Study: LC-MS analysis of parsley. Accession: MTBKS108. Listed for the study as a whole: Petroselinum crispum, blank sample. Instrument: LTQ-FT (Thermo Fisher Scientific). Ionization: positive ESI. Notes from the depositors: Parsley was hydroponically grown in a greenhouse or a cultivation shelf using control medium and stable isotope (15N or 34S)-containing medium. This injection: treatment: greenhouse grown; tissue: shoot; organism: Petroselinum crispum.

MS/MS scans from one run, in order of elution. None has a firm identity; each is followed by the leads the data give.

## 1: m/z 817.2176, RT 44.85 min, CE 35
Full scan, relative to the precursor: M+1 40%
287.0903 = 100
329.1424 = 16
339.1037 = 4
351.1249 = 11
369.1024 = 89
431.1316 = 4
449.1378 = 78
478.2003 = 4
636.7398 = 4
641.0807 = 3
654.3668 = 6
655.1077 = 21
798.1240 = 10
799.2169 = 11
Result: Best ion formula, uncertain: C38H41O20+. (p = 0.88).
Annotated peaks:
  287.0903 C16H15O5+
  369.1024 C13H21O12+
  449.1378 C29H21O5+

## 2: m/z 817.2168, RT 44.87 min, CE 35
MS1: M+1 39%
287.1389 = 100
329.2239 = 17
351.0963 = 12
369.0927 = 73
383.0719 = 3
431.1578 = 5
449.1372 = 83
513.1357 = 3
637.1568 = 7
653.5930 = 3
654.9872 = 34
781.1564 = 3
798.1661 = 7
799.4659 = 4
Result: Best ion formula, uncertain: C38H41O20+. This scan alone may not settle the call.

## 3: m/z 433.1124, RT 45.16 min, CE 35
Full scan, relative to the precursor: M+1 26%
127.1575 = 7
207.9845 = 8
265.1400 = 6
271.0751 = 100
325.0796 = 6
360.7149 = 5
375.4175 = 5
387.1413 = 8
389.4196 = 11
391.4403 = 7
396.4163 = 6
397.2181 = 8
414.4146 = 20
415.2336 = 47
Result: Best ion formula, uncertain: C21H21O10+. (p = 0.66).
Annotated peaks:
  271.0751 C19H11O2+ (loss of C2H10O8)

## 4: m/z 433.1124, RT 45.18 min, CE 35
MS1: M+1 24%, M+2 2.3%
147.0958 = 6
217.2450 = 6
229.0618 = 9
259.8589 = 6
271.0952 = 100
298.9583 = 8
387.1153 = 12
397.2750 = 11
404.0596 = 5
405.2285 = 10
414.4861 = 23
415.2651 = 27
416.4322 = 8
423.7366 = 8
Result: Best ion formula, uncertain: C21H21O10+.

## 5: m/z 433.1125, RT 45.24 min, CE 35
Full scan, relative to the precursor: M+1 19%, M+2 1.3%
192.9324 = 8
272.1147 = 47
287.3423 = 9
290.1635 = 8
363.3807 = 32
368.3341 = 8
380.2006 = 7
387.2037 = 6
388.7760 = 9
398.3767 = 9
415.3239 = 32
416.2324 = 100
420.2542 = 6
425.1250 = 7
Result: Best ion formula, uncertain: C21H21O10+. Much of the strong signal is not assigned to this ion.

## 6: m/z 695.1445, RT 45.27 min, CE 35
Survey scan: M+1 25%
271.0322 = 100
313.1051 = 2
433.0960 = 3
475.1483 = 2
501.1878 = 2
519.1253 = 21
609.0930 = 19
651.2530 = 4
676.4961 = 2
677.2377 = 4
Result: Ranked ion formulas (unconfirmed): C24H32N4O18P+, score 0.16.

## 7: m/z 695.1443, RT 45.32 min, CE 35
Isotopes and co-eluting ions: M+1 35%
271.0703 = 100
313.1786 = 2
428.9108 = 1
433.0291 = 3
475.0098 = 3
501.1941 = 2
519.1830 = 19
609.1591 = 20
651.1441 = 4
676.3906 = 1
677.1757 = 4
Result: Ranked ion formulas (unconfirmed): C22H37N2O19P2+, score 0.08.

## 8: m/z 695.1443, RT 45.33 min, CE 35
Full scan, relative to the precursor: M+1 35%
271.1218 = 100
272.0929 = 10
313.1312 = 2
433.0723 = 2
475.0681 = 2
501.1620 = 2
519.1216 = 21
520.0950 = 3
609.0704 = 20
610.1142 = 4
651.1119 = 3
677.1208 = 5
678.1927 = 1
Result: Ranked ion formulas (unconfirmed): C24H32N4O18P+, score 0.10.

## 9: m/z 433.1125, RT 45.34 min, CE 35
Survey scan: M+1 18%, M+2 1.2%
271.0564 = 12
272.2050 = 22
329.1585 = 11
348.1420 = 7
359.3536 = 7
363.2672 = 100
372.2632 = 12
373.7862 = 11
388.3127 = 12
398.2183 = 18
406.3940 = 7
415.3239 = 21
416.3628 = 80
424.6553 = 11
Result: Best ion formula, uncertain: C21H21O10+. Much of the strong signal is not assigned to this ion.

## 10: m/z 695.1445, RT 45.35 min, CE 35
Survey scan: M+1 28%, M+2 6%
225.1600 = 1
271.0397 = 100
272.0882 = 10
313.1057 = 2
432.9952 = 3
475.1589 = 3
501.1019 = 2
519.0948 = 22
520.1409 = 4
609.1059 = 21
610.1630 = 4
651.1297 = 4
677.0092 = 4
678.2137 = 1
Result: Ranked ion formulas (unconfirmed): C24H32N4O18P+, score 0.17.

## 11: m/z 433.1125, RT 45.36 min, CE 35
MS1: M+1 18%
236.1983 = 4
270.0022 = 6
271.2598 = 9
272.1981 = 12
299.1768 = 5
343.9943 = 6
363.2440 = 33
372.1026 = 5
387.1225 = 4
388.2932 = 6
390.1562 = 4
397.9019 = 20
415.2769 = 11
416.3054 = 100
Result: Best ion formula, uncertain: C21H21O10+. Much of the strong signal is not assigned to this ion.

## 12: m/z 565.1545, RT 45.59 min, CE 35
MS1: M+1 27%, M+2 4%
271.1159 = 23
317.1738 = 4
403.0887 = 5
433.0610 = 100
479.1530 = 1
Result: Best ion formula, uncertain: C26H29O14+. This scan alone may not settle the call. (p = 0.80).
Annotated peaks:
  317.1738 C19H25O4+
  403.0887 C16H19O12+ (loss of C10H10O2)
  433.0610 C16H17O14+ (loss of C10H12)

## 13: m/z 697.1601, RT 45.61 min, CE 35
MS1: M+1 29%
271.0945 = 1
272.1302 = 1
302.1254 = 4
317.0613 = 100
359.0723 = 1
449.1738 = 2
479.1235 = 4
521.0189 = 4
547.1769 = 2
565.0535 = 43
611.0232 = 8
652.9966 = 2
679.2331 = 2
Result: Best ion formula, uncertain: C30H33O19+.

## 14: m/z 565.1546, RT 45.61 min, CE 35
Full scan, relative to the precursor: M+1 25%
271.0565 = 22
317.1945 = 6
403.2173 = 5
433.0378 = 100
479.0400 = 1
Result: Composition C26H29O14+; not identified further. This scan alone may not settle the call.

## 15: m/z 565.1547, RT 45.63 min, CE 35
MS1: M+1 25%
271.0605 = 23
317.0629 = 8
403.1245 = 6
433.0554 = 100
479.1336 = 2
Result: Best ion formula, uncertain: C26H29O14+. (p = 0.68).
Annotated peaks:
  271.0605 C15H11O5+
  403.1245 C17H23O11+ (loss of C9H6O3)
  433.0554 C23H13O9+ (loss of C3H16O5)
Ranked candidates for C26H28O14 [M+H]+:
  Apiin, O=c1cc(-c2ccc(O)cc2)oc2cc(OC3OC(CO)C(O)C(O)C3OC3OCC(O)(CO)C3O)cc(O)c12 0.17
  none of these 0.83

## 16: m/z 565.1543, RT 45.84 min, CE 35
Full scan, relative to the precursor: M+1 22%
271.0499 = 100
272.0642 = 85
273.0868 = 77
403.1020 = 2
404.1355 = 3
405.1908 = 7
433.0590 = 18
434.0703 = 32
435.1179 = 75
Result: Ranked ion formulas (unconfirmed): C20H30N4O13P+, score 0.18.

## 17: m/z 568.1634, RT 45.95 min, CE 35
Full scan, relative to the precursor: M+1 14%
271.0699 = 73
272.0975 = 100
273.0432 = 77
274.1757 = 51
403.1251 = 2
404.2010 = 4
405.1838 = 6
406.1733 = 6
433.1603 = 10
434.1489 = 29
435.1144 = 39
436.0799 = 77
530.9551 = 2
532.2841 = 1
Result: Ranked ion formulas (unconfirmed): C17H34N3O16S+, score 0.15.

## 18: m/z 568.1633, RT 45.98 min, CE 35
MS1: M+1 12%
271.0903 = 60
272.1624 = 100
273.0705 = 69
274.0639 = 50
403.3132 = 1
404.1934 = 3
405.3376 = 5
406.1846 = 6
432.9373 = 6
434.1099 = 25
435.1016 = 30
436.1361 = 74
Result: Ranked ion formulas (unconfirmed): C23H31NNaO14+, score 0.31.

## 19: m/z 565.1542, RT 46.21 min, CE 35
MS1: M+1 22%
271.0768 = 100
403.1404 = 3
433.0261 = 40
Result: Best ion formula, uncertain: C26H29O14+. This scan alone may not settle the call.

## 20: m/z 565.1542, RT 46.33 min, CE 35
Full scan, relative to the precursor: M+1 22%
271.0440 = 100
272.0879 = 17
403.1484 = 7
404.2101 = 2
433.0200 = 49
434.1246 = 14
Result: Best ion formula, uncertain: C26H29O14+. This scan alone may not settle the call. (p = 0.77).
Annotated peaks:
  271.0440 C11H11O8+
  272.0879 C12H16O7+•
Ranked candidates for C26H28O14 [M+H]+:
  CC(=O)OCC1OC(OC2=CC(=O)c3c(O)c(C)c(C)c(O)c3C2=O)C(OC(C)=O)C(OC(C)=O)C1OC(C)=O 0.13
  none of these 0.87

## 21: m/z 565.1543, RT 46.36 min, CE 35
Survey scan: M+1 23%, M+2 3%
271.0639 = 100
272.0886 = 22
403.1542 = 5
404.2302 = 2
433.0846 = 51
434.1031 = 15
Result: Best ion formula, uncertain: C26H29O14+. This scan alone may not settle the call.

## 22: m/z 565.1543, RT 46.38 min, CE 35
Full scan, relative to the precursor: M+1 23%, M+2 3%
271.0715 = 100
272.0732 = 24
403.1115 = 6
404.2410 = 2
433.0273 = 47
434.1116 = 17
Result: Best ion formula, uncertain: C26H29O14+. This scan alone may not settle the call. Much of the strong signal is not assigned to this ion.

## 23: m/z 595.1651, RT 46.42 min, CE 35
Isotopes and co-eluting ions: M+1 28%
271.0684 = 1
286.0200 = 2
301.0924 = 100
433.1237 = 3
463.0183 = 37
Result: Composition C27H31O15+; not identified further. This scan alone may not settle the call. (p = 0.97).
Annotated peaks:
  301.0924 C13H17O8+
Ranked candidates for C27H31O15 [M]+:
  Cyanidin-3-O-rutinoside, CC1OC(OCC2OC(Oc3cc4c(O)cc(O)cc4[o+]c3-c3ccc(O)c(O)c3)C(O)C(O)C2O)C(O)C(O)C1O 0.13
  none of these 0.87

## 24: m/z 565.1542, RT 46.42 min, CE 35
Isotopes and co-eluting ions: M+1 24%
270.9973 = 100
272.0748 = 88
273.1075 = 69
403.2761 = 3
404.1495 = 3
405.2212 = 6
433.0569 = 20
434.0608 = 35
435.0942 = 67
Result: Best ion formula, uncertain: C26H29O14+. This scan alone may not settle the call.

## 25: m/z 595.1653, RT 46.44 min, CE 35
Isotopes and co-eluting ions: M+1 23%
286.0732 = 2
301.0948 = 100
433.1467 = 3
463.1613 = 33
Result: Best ion formula, uncertain: C27H31O15+. This scan alone may not settle the call. Much of the strong signal is not assigned to this ion.

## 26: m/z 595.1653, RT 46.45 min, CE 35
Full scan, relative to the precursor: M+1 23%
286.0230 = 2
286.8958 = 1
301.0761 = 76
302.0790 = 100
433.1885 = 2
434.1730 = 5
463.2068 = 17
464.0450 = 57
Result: Best ion formula, uncertain: C27H31O15+. This scan alone may not settle the call. (p = 0.88).
Annotated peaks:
  301.0761 C9H17O11+
  302.0790 C16H14O6+•
Ranked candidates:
  Cyanidin-3-O-rutinoside, CC1OC(OCC2OC(Oc3cc4c(O)cc(O)cc4[o+]c3-c3ccc(O)c(O)c3)C(O)C(O)C2O)C(O)C(O)C1O as [M]+ 0.21
  kaempferol-3-O-rutinoside, CC1OC(OCC2OC(Oc3c(-c4ccc(O)cc4)oc4cc(O)cc(O)c4c3=O)C(O)C(O)C2O)C(O)C(O)C1O as [M+H]+ 0.03
  none of these 0.76

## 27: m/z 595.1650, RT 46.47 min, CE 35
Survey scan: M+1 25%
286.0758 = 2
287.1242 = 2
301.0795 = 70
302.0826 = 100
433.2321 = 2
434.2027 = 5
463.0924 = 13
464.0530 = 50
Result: Best ion formula, uncertain: C27H31O15+. This scan alone may not settle the call.

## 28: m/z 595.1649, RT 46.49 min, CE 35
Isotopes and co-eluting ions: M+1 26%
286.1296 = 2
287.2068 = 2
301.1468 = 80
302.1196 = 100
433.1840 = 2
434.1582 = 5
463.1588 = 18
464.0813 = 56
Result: Best ion formula, uncertain: C27H31O15+. This scan alone may not settle the call. (p = 0.74).
Annotated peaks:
  463.1588 C23H27O10+ (loss of C4H4O5)
  464.0813 C17H20O15+•

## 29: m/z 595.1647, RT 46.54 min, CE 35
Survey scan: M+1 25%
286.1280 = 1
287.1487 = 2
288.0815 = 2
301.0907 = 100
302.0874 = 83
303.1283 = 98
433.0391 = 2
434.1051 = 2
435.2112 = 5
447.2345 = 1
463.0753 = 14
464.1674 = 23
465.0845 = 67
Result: Best ion formula, uncertain: C27H31O15+.
